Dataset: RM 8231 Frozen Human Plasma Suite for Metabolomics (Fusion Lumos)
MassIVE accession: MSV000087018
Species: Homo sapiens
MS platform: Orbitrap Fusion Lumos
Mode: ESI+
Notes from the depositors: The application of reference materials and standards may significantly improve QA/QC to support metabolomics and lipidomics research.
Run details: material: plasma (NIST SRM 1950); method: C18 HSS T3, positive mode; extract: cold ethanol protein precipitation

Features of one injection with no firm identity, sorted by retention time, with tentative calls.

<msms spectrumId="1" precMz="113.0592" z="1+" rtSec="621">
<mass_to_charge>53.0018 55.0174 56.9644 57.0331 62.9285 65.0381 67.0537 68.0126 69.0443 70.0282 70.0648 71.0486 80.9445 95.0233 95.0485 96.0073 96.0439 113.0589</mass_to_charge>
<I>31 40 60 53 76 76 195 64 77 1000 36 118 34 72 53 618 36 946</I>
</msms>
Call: Likely formula C6H8O2 ([M+H]+, ion C6H9O2+).

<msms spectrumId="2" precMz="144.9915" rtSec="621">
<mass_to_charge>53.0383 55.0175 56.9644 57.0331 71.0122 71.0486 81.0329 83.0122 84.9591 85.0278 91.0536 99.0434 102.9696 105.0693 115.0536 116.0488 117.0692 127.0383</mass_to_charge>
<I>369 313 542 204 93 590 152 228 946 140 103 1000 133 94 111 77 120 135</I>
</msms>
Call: Low-mass fragments fit 83.0122 C4H3O2+, 71.0122 C3H3O2+.

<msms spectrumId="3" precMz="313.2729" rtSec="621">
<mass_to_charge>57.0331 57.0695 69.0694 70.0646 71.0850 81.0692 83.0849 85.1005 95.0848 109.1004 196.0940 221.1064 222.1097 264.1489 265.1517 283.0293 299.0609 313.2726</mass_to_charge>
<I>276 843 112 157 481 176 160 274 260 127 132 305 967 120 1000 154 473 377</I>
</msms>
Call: Low-mass fragments fit 109.1004 C8H13+, 95.0848 C7H11+, 85.1005 C6H13+, 83.0849 C6H11+, 81.0692 C6H9+, 71.0850 C5H11+, 70.0646 C4H8N+, 69.0694 C5H9+, 57.0695 C4H9+, 57.0331 C3H5O+. Commonly read as 70.0646 (proline immonium), though other structures fit.
